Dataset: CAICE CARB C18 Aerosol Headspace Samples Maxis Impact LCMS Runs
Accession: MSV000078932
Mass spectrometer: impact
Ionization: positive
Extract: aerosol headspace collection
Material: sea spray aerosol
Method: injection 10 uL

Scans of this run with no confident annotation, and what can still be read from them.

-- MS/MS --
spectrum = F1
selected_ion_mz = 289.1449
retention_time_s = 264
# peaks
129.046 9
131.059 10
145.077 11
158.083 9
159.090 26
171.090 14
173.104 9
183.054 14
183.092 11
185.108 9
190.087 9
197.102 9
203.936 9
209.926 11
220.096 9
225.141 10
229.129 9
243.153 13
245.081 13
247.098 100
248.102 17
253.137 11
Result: Precursor loses C3H6 to 247.098.

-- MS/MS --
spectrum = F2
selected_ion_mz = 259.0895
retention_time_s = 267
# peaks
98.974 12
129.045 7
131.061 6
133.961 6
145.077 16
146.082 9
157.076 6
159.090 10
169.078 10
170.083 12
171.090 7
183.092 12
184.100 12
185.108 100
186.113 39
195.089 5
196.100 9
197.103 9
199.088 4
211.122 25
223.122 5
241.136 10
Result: Tentative formulas, best first: C14H15N2OS+ 0.71. The first would be C14H14N2OS as [M+H]+.

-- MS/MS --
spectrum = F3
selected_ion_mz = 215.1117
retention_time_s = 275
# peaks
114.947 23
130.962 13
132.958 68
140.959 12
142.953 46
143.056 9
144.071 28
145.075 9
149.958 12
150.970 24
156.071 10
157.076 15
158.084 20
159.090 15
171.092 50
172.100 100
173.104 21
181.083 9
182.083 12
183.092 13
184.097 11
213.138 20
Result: No annotation.

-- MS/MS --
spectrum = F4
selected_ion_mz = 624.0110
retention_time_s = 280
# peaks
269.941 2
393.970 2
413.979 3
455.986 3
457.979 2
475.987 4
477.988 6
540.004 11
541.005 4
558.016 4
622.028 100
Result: Likely inorganic or metal-containing ion. (p = 0.80)

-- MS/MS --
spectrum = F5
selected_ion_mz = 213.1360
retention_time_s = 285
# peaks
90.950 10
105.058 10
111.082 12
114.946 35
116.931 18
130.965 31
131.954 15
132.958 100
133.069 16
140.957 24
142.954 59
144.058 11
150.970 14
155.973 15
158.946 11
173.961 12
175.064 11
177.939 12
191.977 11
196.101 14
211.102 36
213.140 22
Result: Not annotated.

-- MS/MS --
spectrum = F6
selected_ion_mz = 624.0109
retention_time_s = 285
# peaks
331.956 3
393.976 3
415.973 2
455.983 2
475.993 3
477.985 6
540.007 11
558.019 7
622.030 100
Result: Likely inorganic or metal-containing ion. This scan alone may not settle the call. (p = 0.76)

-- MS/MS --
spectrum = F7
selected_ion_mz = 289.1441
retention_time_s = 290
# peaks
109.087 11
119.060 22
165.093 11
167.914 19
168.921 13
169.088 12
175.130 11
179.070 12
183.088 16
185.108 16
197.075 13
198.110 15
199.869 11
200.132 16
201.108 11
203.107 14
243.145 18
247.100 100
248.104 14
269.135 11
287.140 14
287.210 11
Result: Precursor loses C3H6 to 247.100.

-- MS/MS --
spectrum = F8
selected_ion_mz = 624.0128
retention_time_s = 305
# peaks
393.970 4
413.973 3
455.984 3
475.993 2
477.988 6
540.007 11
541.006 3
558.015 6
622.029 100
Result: Likely inorganic or metal-containing ion. This scan alone may not settle the call. (p = 0.57)

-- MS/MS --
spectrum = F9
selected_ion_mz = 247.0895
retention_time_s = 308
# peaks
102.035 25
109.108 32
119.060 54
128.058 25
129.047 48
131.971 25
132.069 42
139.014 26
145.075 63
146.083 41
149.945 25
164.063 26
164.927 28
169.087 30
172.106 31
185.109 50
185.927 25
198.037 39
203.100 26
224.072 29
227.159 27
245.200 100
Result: Precursor loses CO2 to 203.100.

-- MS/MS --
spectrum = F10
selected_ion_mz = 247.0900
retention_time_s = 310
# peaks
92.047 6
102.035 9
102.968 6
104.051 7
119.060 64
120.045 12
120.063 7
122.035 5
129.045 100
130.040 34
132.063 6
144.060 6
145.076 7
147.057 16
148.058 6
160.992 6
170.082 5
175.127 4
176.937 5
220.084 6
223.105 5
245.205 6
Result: Tentative formulas, best first: C10H13F2N2O3+ 0.13.

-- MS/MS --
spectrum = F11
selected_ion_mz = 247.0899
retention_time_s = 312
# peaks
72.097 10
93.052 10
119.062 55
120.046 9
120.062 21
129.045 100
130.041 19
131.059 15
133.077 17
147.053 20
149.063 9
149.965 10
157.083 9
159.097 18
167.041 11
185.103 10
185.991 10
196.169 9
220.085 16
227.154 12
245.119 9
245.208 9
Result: Tentative formulas, best first: C13H15N2OS+ 0.19.

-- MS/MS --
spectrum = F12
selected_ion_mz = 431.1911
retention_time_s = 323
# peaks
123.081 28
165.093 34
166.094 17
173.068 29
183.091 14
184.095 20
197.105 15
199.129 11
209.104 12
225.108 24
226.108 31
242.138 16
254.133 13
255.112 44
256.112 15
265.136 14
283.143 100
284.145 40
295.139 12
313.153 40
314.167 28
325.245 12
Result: Tentative formulas, best first: C21H27N4O6+ 0.13.

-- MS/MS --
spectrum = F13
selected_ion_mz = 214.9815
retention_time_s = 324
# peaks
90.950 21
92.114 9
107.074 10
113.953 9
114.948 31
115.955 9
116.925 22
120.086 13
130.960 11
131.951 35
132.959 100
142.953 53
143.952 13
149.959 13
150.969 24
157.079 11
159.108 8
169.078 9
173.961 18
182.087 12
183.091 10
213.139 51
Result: Likely inorganic or metal-containing ion. (p = 0.80)

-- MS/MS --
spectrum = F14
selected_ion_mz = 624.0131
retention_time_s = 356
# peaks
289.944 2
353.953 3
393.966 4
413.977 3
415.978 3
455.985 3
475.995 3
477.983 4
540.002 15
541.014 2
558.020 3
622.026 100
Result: Likely inorganic or metal-containing ion. This scan alone may not settle the call. (p = 0.66)

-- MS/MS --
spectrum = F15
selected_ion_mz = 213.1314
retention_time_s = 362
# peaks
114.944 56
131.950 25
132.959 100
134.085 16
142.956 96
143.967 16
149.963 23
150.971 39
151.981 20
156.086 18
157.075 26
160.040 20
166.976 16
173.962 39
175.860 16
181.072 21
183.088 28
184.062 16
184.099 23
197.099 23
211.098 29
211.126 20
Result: Unknown.

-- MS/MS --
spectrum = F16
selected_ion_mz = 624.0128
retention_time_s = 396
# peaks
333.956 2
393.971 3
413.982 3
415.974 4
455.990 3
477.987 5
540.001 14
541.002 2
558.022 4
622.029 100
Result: Likely inorganic or metal-containing ion. This scan alone may not settle the call. (p = 0.51)

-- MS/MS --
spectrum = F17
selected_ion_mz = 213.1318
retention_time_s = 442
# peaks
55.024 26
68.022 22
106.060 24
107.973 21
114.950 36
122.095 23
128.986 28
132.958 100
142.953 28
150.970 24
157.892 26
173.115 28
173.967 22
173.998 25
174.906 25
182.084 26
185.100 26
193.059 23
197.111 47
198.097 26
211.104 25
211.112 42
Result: Precursor loses C2H4 to 185.100.

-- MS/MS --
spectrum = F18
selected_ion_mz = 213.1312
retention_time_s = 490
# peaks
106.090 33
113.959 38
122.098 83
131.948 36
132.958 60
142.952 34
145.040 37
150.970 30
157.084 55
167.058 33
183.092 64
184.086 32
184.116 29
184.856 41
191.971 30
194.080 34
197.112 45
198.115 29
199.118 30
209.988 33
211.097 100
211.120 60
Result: No confident match or formula.

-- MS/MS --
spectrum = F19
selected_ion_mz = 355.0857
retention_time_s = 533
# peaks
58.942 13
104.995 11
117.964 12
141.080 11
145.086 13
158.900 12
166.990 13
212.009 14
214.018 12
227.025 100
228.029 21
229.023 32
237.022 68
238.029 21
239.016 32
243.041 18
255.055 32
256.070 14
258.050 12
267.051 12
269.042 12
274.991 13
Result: Tentative formulas, best first: C13H15N4O8+ 0.14.

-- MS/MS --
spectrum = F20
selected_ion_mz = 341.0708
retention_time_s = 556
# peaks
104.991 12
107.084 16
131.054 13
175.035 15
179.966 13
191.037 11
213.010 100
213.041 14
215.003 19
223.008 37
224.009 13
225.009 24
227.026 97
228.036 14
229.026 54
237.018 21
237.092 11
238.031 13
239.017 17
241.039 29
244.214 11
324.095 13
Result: Tentative formulas, best first: C12H13N4O8+ 0.22.

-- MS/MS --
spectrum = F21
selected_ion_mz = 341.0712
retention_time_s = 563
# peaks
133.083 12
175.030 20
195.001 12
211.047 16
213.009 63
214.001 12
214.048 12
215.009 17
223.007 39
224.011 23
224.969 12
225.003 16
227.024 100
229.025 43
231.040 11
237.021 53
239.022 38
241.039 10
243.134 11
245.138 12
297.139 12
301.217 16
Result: Tentative formulas, best first: C12H13N4O8+ 0.22; C13H17N4O3S2+ 0.10.

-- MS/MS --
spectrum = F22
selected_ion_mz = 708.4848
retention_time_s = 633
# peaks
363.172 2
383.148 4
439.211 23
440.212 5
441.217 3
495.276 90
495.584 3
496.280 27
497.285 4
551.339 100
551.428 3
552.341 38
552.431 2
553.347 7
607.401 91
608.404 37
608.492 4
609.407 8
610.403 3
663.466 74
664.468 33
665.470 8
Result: Tentative formulas, best first: C36H70NO12+ 0.22. Precursor loses CH3NO to 663.466.
